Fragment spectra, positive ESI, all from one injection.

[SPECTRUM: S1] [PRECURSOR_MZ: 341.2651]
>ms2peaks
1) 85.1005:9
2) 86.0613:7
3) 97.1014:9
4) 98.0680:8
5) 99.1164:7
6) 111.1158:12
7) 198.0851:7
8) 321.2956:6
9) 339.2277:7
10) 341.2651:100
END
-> Low-mass fragments fit 99.1164 C7H15+, 97.1014 C7H13+, 85.1005 C6H13+. No formula scored well. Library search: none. Eluted at 6.7 min.

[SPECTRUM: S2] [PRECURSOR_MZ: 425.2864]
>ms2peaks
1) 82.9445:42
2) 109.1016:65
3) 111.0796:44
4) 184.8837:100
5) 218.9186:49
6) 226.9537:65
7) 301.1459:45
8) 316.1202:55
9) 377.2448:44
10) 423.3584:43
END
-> Tentative composition C22H42NaO6+. This scan alone may not settle the call. Much of the strong signal is not assigned to this ion. Eluted at 7.0 min.

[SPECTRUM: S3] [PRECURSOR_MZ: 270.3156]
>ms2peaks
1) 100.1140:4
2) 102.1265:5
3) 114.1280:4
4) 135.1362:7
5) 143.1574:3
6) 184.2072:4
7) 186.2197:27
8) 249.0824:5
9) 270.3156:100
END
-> Composition C18H40N+; not identified further. Eluted at 6.8 min.

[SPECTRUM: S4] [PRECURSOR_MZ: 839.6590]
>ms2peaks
1) 158.9625:51
2) 184.0753:85 [C12H10NO+]
3) 226.9507:61
4) 654.6161:66
5) 656.5980:57
6) 778.5999:52
7) 779.6074:38 [C43H85N2NaO6P+ (C3H8O lost)]
8) 780.5894:88 [C43H84NNaO7P+ (C3H9N lost)]
9) 781.5963:100
10) 837.6855:42
END
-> Tentatively the lipid SM 41:1;O3 (C46H93N2O7P, [M+Na]+). Eluted at 6.6 min.

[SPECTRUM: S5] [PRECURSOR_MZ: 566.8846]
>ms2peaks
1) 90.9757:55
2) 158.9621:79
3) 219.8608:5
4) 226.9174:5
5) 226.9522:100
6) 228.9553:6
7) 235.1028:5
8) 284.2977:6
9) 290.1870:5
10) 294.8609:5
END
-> Reads as inorganic or metal-containing ion. Eluted at 7.0 min.

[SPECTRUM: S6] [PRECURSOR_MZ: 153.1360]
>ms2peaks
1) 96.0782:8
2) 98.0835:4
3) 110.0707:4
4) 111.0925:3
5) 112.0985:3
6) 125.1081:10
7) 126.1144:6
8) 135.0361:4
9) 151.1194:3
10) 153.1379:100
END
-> No formula scored well. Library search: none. Eluted at 6.7 min.

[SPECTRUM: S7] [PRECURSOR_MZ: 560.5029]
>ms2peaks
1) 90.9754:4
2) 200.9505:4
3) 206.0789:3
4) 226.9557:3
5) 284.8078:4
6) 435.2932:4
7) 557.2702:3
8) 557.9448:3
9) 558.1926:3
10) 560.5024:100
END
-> Composition C34H67NNaO3+; not identified further. This ion alone may not settle the call. Eluted at 6.9 min.

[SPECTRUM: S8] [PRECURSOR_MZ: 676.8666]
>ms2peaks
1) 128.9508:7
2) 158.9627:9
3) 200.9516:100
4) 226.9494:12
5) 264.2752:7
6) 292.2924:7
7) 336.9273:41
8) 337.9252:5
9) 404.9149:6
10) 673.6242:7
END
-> Reads as inorganic or metal-containing ion. Eluted at 7.0 min.

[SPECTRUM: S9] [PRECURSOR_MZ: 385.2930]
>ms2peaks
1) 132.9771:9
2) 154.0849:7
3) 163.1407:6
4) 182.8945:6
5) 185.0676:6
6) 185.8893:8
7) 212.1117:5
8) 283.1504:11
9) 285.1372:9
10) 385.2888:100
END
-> Reads as siloxane background ion. This scan alone may not settle the call. Eluted at 6.7 min.

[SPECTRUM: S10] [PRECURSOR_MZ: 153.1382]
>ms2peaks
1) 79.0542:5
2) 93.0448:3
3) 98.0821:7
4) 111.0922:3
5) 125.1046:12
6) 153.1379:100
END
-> Composition C9H17N2+; not identified further. Eluted at 6.6 min.

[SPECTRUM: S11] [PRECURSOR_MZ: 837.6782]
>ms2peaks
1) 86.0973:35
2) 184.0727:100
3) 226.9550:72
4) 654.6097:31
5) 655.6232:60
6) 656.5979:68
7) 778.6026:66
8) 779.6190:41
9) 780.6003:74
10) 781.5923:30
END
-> Tentative composition C47H95N2NaO6P+. This scan alone may not settle the call. Eluted at 6.6 min.

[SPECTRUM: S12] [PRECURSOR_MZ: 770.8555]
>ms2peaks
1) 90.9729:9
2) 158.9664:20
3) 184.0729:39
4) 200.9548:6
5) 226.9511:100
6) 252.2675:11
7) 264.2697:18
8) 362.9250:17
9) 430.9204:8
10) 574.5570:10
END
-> Probably not a sample metabolite as such: salt cluster ion, C11H7O18F6Na10+. This scan alone may not settle the call. Eluted at 7.0 min.

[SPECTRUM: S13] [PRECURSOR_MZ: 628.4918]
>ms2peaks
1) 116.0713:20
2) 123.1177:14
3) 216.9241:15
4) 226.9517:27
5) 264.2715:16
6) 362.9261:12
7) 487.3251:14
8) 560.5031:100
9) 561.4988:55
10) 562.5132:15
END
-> Low-mass fragments fit 123.1177 C9H15+, 116.0713 C5H10NO2+. No formula scored well. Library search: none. Eluted at 6.9 min.

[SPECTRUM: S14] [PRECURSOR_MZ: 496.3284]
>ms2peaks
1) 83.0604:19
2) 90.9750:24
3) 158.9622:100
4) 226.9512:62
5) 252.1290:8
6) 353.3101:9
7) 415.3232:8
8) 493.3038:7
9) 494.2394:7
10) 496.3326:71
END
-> Low-mass fragments fit 83.0604 C4H7N2+. No formula scored well. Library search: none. Eluted at 6.8 min.

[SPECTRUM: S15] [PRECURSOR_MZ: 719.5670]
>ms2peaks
1) 125.0011:8
2) 174.9529:11
3) 184.0728:100 [C5H15NO4P+]
4) 185.0789:16
5) 187.1118:5 [C13H15O+]
6) 226.9498:7
7) 310.9300:11
8) 378.9137:10
9) 446.9305:5
10) 717.2041:5
END
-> Tentative composition C39H80N2O7P+. This scan alone may not settle the call. Eluted at 6.8 min.

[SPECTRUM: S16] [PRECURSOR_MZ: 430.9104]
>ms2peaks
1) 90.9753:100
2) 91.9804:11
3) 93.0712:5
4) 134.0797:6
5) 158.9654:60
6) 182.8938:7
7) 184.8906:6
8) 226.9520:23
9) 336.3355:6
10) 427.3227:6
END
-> Probably not a sample metabolite as such: salt cluster ion, C6H6O12Na7+. Eluted at 6.8 min.

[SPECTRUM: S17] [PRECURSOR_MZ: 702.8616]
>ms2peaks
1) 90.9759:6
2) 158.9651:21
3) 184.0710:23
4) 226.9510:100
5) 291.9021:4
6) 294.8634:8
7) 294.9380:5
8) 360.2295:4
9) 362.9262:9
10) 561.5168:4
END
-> Probably not a sample metabolite as such: salt cluster ion, C7H14O21P2Na9+. This scan alone may not settle the call. Eluted at 6.9 min.

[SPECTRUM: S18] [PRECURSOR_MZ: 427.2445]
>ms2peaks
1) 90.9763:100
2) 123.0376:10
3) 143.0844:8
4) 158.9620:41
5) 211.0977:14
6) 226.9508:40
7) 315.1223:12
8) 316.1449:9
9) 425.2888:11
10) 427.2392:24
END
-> Tentative composition C24H36NaO5+. This scan alone may not settle the call. Much of the strong signal is not assigned to this ion. Eluted at 6.9 min.

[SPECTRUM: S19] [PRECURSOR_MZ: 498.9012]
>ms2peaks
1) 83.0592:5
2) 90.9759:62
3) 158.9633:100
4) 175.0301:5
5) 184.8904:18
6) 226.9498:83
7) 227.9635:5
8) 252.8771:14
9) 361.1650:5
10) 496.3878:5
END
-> Probably not a sample metabolite as such: salt cluster ion, C7H3O10F6Na6+. Eluted at 7.0 min.

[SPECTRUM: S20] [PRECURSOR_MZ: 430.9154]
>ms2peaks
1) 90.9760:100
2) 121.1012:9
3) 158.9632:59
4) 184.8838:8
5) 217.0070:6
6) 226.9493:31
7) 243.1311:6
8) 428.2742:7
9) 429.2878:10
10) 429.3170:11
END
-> Probably not a sample metabolite as such: salt cluster ion, C6H6O12Na7+. Eluted at 6.8 min.

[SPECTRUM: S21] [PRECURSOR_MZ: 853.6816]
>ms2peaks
1) 168.0640:15 [C6H11NNaO3+]
2) 184.0712:52
3) 186.0838:20
4) 590.8351:16
5) 670.6085:57
6) 671.6168:47
7) 792.5734:15
8) 794.5987:100 [C44H86NNaO7P+ (C3H9N lost)]
9) 795.6071:35
10) 853.6719:76 [C47H95N2NaO7P+ precursor]
END
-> Tentatively the lipid SM 42:1;O3 (C47H95N2O7P, [M+Na]+). This scan alone may not settle the call. Eluted at 6.6 min.

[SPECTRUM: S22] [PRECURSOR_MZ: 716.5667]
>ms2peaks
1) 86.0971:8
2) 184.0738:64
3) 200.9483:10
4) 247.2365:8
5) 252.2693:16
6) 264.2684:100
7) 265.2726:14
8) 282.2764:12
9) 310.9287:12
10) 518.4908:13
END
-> Low-mass fragments fit 86.0971 C5H12N+. No formula scored well. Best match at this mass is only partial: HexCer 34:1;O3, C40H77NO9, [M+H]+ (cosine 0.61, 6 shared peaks). Eluted at 6.9 min.

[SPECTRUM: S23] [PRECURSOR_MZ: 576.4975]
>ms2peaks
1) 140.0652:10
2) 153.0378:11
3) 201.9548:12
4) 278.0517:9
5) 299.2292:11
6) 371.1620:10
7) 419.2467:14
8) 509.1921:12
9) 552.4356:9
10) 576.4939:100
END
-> Tentative composition C34H67NNaO4+. This ion alone may not settle the call. Eluted at 7.0 min.

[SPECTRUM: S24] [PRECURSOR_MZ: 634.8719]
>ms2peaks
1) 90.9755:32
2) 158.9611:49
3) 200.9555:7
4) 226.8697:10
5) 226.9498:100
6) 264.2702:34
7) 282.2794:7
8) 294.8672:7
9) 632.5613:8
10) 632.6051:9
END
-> Reads as inorganic or metal-containing ion. This scan alone may not settle the call. Eluted at 7.0 min.

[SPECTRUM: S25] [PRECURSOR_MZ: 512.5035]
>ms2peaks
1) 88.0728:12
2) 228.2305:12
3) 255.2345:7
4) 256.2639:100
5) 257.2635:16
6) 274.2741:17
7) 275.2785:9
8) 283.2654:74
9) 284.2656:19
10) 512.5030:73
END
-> Composition C32H66NO3+; not identified further. This scan alone may not settle the call. Eluted at 6.7 min.

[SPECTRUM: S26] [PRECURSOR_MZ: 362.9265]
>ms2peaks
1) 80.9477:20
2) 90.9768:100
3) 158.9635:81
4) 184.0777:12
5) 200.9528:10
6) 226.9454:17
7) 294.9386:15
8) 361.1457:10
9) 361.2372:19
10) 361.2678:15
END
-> Reads as inorganic or metal-containing ion. Eluted at 6.7 min.

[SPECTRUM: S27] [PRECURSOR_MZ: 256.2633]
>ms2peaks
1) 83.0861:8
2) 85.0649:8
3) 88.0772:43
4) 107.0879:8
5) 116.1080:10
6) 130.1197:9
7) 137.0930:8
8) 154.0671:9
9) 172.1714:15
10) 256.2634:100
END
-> Composition C16H34NO+; not identified further. This scan alone may not settle the call. Eluted at 6.9 min.

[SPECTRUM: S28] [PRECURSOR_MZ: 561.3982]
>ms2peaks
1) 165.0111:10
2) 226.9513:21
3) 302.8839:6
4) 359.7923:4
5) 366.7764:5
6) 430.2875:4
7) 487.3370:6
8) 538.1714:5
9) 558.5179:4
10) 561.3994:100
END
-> Tentative composition C28H58NaO9+. This scan alone may not settle the call. Eluted at 6.7 min.

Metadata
Organism: Propionibacterium humerusii
MS platform: maXis
Run details: time: 72 h anaerobic incubation; strain: Propionibacterium acnes HL037PA2; method: polar C18 reverse phase, positive ESI, maXis Q-ToF; material: bacterial culture; medium: fecal culture medium with bile salts; extract: methanol
Data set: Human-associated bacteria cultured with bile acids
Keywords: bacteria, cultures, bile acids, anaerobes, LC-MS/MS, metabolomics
